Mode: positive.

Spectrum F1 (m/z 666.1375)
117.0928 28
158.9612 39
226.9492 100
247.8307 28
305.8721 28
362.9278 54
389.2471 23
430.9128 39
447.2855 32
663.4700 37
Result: Reads as inorganic or metal-containing ion. This scan alone may not settle the call. Confidence 0.78. RT 10.0 min.

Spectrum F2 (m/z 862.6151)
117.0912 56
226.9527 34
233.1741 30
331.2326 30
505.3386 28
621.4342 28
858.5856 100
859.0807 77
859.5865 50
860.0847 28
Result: By mass alone: 117.0912 C6H13O2+. RT 9.1 min.

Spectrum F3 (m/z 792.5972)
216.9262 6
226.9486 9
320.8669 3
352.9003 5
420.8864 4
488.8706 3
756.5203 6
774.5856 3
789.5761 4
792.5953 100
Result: Mass differences fit H2O to 774.5856. Ion formula C44H83NNaO9+; adduct and structure open. This ion alone may not settle the call. RT 9.6 min.

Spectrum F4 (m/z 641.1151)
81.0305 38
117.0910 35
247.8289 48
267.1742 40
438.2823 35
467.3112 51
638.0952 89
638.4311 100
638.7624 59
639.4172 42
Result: Ion formula probably C30H25O16+. This scan alone may not settle the call. Much of the strong signal is not assigned to this ion. RT 9.7 min.

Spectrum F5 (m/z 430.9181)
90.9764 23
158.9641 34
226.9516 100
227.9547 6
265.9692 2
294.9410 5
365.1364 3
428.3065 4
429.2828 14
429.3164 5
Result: Reads as inorganic or metal-containing ion. Confidence 0.80. RT 9.9 min.

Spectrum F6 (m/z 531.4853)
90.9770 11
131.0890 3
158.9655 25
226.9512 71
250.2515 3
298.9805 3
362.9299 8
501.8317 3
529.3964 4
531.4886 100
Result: Ion formula C32H64N2NaO2+; adduct and structure open. This ion alone may not settle the call. RT 9.7 min.

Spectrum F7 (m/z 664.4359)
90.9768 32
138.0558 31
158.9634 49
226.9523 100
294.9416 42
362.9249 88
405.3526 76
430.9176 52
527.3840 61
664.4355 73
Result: Ion formula probably C44H58NO4+. This scan alone may not settle the call. Much of the strong signal is not assigned to this ion. RT 9.7 min.

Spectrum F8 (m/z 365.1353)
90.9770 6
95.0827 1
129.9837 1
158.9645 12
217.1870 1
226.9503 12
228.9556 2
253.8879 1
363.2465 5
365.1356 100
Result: Ion formula probably C20H22NaO5+. This scan alone may not settle the call. RT 9.6 min.

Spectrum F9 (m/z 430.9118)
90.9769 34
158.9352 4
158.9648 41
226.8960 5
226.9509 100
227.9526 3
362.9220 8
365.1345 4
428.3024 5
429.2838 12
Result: Reads as inorganic or metal-containing ion. Confidence 0.80. RT 9.9 min.

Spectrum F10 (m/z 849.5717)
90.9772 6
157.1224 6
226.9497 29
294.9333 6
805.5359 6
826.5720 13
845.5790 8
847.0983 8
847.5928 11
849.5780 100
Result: By mass alone: 157.1224 C9H17O2+. RT 9.8 min.

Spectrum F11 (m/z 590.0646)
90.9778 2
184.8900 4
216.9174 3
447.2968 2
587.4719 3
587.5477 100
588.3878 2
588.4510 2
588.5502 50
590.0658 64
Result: Reads as inorganic or metal-containing ion. This scan alone may not settle the call. Confidence 0.78. RT 9.1 min.

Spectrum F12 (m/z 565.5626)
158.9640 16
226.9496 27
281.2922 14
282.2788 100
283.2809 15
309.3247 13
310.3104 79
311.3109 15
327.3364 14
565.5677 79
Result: Likely N-[2-(hexadecanoylamino)ethyl]octadecanamide, CCCCCCCCCCCCCCCCCC(=O)NCCNC(=O)CCCCCCCCCCCCCCC or a close isomer (C36H72N2O2, [M+H]+). This scan alone may not settle the call. Confidence 0.70. RT 9.0 min.
Candidates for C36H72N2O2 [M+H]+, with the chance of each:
  N-[2-(hexadecanoylamino)ethyl]octadecanamide, CCCCCCCCCCCCCCCCCC(=O)NCCNC(=O)CCCCCCCCCCCCCCC: 0.70
  other: 0.30

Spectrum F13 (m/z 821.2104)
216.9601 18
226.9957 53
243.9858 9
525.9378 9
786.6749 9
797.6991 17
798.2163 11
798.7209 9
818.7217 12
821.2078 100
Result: Ion formula probably C35H42NaO21+. RT 9.6 min.

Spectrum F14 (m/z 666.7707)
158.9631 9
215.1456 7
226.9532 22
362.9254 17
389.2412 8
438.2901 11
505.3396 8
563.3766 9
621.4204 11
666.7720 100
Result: Reads as inorganic or metal-containing ion. This scan alone may not settle the call. Confidence 0.76. RT 10.0 min.

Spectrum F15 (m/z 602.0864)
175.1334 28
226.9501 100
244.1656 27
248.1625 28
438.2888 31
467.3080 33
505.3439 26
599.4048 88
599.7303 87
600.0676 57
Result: Not annotated. RT 9.3 min.

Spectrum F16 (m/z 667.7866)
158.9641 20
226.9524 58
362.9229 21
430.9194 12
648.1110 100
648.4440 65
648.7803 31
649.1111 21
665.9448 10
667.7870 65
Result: Reads as inorganic or metal-containing ion. This scan alone may not settle the call. Confidence 0.67. RT 9.8 min.

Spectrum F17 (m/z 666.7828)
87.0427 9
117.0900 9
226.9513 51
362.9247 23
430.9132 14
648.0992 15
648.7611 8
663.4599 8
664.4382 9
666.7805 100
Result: Reads as inorganic or metal-containing ion. Confidence 0.80. RT 9.9 min.

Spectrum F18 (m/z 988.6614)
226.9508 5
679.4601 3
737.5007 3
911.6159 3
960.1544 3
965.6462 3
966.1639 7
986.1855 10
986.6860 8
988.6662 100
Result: No annotation. RT 10.0 min.

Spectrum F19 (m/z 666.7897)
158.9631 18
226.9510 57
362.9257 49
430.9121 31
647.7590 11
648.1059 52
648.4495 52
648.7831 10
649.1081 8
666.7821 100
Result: Reads as inorganic or metal-containing ion. This scan alone may not settle the call. Confidence 0.78. RT 9.9 min.

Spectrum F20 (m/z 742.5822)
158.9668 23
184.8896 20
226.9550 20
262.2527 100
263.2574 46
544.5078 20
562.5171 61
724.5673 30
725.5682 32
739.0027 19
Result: Mass differences fit C6H12O6 to 562.5171. Probably HexCer 36:2;O3, C42H79NO9, as [M+H]+. RT 9.1 min.

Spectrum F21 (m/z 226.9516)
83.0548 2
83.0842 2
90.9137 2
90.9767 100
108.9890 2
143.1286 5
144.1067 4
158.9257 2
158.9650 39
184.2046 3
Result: Reads as salt cluster ion (C3HO4F3Na3+). Confidence 0.97. RT 9.7 min.

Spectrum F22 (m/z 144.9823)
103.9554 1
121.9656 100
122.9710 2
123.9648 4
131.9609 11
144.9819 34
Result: Reads as inorganic or metal-containing ion. Confidence 0.80. RT 9.6 min.

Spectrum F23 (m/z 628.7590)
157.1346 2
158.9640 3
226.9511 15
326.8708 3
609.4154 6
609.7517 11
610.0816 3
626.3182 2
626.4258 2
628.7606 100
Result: Reads as inorganic or metal-containing ion. Confidence 0.65. RT 9.4 min.

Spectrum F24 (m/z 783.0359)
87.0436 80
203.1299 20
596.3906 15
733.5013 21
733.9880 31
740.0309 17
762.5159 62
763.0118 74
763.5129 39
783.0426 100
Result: Mass differences fit HNCO to 740.0309. By mass alone: 87.0436 C4H7O2+. RT 8.9 min.

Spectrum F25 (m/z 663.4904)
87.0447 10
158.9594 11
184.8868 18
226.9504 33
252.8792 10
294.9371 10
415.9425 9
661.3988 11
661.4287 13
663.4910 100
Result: Ion formula probably C36H68N2NaO7+. This scan alone may not settle the call. RT 9.2 min.

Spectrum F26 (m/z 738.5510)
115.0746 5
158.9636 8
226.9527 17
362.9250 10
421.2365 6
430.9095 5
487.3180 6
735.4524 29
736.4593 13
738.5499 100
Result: Ion formula C40H77NNaO9+; adduct and structure open. This ion alone may not settle the call. RT 8.8 min.

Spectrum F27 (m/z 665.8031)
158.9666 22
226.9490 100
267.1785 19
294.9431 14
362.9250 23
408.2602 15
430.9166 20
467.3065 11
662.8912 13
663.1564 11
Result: Reads as inorganic or metal-containing ion. This scan alone may not settle the call. Confidence 0.78. RT 9.9 min.

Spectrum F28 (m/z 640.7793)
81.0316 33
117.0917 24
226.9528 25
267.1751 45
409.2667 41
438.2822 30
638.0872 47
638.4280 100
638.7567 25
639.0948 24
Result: By mass alone: 117.0917 C6H13O2+. RT 9.8 min.

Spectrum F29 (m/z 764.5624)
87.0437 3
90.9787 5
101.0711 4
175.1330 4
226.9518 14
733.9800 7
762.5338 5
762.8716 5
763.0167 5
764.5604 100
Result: Ion formula probably C42H79NNaO9+. This ion alone may not settle the call. RT 9.1 min.

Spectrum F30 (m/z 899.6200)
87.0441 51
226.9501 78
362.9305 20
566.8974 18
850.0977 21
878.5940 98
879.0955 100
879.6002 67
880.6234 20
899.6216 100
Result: By mass alone: 87.0441 C4H7O2+. RT 9.5 min.

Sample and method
Organism or sample type: Homo sapiens
Instrument: maXis
Run details: material: feces
Dataset: Danone fermentation study
Keywords: fecal, fermentation, fermented foods
MassIVE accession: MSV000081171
